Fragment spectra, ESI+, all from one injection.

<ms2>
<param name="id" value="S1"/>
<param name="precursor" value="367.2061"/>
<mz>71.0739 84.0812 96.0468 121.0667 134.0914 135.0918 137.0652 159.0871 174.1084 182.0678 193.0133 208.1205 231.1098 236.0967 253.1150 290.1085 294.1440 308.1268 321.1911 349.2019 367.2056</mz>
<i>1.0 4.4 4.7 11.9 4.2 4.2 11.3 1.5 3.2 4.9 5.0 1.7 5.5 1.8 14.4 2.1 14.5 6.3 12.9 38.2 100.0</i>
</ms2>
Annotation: By mass alone: 135.0918 C8H11N2+, 84.0812 C5H10N+. RT = 14.4 min

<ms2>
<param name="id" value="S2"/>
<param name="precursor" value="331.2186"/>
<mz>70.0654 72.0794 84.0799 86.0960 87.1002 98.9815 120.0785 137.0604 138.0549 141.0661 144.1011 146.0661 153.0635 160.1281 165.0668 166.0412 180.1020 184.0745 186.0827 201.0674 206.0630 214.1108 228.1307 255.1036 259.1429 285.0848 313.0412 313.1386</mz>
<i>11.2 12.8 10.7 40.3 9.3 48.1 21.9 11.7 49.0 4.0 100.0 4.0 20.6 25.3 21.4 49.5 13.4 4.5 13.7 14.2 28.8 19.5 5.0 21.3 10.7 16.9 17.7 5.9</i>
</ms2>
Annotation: By mass alone: 86.0960 C5H12N+, 84.0799 C5H10N+, 70.0654 C4H8N+. RT = 14.4 min

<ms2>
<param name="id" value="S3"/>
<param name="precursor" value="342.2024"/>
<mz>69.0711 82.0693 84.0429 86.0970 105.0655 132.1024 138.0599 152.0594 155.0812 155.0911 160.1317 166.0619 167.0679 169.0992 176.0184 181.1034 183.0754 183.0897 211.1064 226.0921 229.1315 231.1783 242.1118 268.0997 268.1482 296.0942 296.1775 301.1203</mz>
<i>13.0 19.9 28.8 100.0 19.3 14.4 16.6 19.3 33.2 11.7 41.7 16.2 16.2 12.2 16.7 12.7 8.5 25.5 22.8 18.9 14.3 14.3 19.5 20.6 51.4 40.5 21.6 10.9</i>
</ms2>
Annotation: Ion formula probably C16H28N3O5+. The call may need more than this one scan. RT = 14.4 min

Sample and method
Source given for the study: vinegar
Mass spectrometer: Agilent 5977B,  TripleTOF5600
Sample: material: commercial vinegar
Data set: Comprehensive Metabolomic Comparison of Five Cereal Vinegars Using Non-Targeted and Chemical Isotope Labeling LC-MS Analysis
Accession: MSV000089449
